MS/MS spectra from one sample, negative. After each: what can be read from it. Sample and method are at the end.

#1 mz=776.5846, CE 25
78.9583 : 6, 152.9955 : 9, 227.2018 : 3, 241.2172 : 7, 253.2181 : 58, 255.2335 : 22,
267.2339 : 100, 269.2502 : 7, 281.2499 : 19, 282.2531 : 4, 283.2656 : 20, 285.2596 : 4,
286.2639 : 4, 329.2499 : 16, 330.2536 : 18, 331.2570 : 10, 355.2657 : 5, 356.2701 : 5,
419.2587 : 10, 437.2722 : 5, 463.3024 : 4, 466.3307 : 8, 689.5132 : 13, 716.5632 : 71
Tentatively the lipid PC O-33:1 (C41H82NO7P, [M+HCOO]-). Estimated probability 0.63. It comes off at 651 s.
Peak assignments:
  152.9955 C3H6O5P-
  241.2172 C15H29O2-
  253.2181 C16H29O2-
  255.2335 C16H31O2-
  267.2339 C17H31O2-
  269.2502 C17H33O2-
  281.2499 C18H33O2-
  283.2656 C18H35O2-
  329.2499 C22H33O2-
  355.2657 C24H35O2-
  419.2587 C21H40O6P-
  466.3307 C23H49NO6P-
  689.5132 C38H74O8P- (C4H9NO lost)
  716.5632 C40H79NO7P- (C2H4O2 lost)

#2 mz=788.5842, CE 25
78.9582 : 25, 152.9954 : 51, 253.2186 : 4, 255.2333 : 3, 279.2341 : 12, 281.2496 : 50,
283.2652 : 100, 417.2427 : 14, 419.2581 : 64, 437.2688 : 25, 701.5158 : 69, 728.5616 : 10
Ion C43H83NO9P-, likely [M-H]- of C43H84NO9P; structure open. Likely class: Glycerophospholipids. Estimated probability 0.82. The spectrum may be mixed. It comes off at 652 s.
Peak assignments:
  152.9954 C3H6O5P-
  253.2186 C16H29O2-
  279.2341 C18H31O2-
  281.2496 C18H33O2-
  283.2652 C18H35O2-
  417.2427 C21H38O6P-
  419.2581 C21H40O6P-
  437.2688 C21H42O7P-
  701.5158 C39H74O8P- (C4H9NO lost)
  728.5616 C41H79NO7P- (C2H4O2 lost)

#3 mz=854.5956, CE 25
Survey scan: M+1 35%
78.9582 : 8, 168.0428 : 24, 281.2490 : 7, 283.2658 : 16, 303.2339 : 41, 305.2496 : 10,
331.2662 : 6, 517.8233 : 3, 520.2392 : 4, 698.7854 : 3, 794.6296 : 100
Ion formula C47H85NO10P-; adduct and structure open. A better scan would help confirm this. Much of the strong signal is not assigned to this ion. It comes off at 653 s.

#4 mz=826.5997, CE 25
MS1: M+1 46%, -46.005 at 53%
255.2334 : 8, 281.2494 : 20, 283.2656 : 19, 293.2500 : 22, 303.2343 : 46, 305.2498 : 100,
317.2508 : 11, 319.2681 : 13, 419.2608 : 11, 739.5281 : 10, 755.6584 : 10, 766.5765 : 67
Ion formula probably C46H85NO9P-. This ion alone may not settle the call. Estimated probability 0.65. It comes off at 653 s.
Peak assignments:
  255.2334 C16H31O2-
  281.2494 C18H33O2-
  283.2656 C18H35O2-
  293.2500 C19H33O2-
  303.2343 C20H31O2-
  305.2498 C20H33O2-
  419.2608 C28H35O3-
  766.5765 C44H81NO7P- (C2H4O2 lost)

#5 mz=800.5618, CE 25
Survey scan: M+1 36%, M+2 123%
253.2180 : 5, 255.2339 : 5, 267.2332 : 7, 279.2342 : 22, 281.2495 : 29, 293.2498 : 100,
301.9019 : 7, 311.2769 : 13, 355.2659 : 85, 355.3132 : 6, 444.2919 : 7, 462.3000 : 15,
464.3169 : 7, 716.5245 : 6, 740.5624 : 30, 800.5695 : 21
Formula: undetermined. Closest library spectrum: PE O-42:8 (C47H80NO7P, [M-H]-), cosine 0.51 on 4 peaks; too weak to name it. It comes off at 654 s.

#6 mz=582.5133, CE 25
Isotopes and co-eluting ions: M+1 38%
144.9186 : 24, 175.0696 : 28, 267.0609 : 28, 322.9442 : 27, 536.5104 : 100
Ion formula probably C35H68NO5-. Much of the strong signal is not assigned to this ion. It comes off at 655 s.

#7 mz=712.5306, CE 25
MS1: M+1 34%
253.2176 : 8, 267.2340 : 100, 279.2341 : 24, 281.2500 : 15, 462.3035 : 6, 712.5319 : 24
Ion formula probably C40H75NO7P-. It comes off at 655 s.
Peak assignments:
  253.2176 C16H29O2-
  267.2340 C17H31O2-
  279.2341 C18H31O2-
  281.2500 C18H33O2-
  712.5319 C40H75NO7P- precursor

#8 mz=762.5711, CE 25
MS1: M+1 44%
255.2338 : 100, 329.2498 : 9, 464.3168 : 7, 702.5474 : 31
Ion C41H81NO9P-, likely [M+HCOO]- of C40H80NO7P; structure open. Likely class: Glycerophospholipids. Estimated probability 0.90. It comes off at 657 s.
Peak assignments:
  255.2338 C16H31O2-
  329.2498 C22H33O2-
  464.3168 C23H47NO6P-
  702.5474 C39H77NO7P- (C2H4O2 lost)

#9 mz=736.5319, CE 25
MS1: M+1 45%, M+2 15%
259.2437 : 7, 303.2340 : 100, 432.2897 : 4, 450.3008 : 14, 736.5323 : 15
Ion formula probably C42H75NO7P-. It comes off at 657 s.
Peak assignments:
  259.2437 C19H31-
  303.2340 C20H31O2-
  450.3008 C22H45NO6P-
  736.5323 C42H75NO7P- precursor

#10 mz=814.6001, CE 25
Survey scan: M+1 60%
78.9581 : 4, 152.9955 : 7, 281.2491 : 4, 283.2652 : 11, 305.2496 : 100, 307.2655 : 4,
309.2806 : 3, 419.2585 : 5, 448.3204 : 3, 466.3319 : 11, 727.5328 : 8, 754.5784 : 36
Tentatively the lipid PC O-36:3 (C44H84NO7P, [M+HCOO]-). Estimated probability 0.55. It comes off at 659 s.
Peak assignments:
  152.9955 C3H6O5P-
  283.2652 C18H35O2-
  305.2496 C20H33O2-
  419.2585 C21H40O6P-
  466.3319 C23H49NO6P-
  754.5784 C43H81NO7P- (C2H4O2 lost)

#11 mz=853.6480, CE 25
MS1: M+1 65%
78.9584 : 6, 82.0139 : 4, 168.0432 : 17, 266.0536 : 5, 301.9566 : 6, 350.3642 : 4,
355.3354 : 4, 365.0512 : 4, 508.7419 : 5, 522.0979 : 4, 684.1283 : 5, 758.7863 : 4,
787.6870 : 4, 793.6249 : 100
Ion formula probably C48H90N2O8P-. Estimated probability 0.60. It comes off at 660 s.
Peak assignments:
  78.9584 O3P-
  168.0432 C4H11NO4P-
  793.6249 C46H86N2O6P- (C2H4O2 lost)

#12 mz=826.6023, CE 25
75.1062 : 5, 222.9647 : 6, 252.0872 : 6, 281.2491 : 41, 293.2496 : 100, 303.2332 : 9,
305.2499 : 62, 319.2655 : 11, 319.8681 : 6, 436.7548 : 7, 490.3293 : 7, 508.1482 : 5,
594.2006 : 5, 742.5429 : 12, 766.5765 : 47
Ion formula probably C46H85NO9P-. A better scan would help confirm this. Estimated probability 0.73. It comes off at 660 s.
Peak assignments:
  222.9647 C5H4O8P-
  281.2491 C18H33O2-
  293.2496 C19H33O2-
  303.2332 C20H31O2-
  305.2499 C20H33O2-
  319.2655 C21H35O2-
  742.5429 C41H77NO8P- (C5H8O lost)
  766.5765 C44H81NO7P- (C2H4O2 lost)

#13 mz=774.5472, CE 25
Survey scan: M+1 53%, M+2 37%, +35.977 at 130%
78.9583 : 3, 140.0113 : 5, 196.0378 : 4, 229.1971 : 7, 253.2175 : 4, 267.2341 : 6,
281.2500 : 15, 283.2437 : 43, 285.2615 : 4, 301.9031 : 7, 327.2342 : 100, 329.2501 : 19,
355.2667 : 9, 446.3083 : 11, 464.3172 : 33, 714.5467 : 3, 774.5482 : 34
Tentatively the lipid PE O-40:7 (C45H78NO7P, [M-H]-). Estimated probability 0.56. It comes off at 664 s.
Peak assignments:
  140.0113 C2H7NO4P-
  229.1971 C17H25-
  253.2175 C16H29O2-
  267.2341 C17H31O2-
  281.2500 C18H33O2-
  283.2437 C21H31-
  327.2342 C22H31O2-
  329.2501 C22H33O2-
  774.5482 C45H77NO7P- precursor

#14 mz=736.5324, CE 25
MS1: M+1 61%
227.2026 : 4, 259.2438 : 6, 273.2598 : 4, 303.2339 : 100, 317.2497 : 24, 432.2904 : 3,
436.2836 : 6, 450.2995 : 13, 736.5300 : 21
Ion formula probably C42H75NO7P-. It comes off at 664 s.
Peak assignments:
  259.2438 C19H31-
  303.2339 C20H31O2-
  317.2497 C21H33O2-
  436.2836 C21H43NO6P-
  450.2995 C22H45NO6P-
  736.5300 C42H75NO7P- precursor

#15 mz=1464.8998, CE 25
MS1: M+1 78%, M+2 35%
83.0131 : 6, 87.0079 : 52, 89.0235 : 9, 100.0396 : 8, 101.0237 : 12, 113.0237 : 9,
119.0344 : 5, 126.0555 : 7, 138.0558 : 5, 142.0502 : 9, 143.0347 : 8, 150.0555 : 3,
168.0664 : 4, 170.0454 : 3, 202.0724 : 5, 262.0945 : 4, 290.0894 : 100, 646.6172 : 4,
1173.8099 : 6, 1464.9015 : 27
Ion C73H130N3O26-, likely [M-H]- of C73H131N3O26; structure open. Estimated probability 0.75. It comes off at 666 s.
Peak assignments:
  126.0555 C6H8NO2-
  138.0558 C7H8NO2-
  143.0347 C6H7O4-
  202.0724 C8H12NO5-
  262.0945 C10H16NO7-
  290.0894 C11H16NO8-
  1464.9015 C73H130N3O26- precursor
Possible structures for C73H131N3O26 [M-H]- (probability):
  GM2 d18:1/24:1, CCCCCCCCC=CCCCCCCCCCCCCCC(=O)NC(COC1OC(CO)C(OC2OC(CO)C(OC3OC(CO)C(O)C(O)C3NC(C)=O)C(OC3(C(=O)O)CC(O)C(NC(C)=O)C(C(O)C(O)CO)O3)C2O)C(O)C1O)C(O)C=CCCCCCCCCCCCCC: 0.30
  GM2 d20:0/22:2, CCCCCC=CCC=CCCCCCCCCCCCC(=O)NC(COC1OC(CO)C(OC2OC(CO)C(OC3OC(CO)C(O)C(O)C3NC(C)=O)C(OC3(C(=O)O)CC(O)C(NC(C)=O)C(C(O)C(O)CO)O3)C2O)C(O)C1O)C(O)CCCCCCCCCCCCCCCCC: 0.10
  something else: 0.60

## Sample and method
Source: Homo sapiens
Instrument: ABI Sciex 6600 TripleTOF
Preparation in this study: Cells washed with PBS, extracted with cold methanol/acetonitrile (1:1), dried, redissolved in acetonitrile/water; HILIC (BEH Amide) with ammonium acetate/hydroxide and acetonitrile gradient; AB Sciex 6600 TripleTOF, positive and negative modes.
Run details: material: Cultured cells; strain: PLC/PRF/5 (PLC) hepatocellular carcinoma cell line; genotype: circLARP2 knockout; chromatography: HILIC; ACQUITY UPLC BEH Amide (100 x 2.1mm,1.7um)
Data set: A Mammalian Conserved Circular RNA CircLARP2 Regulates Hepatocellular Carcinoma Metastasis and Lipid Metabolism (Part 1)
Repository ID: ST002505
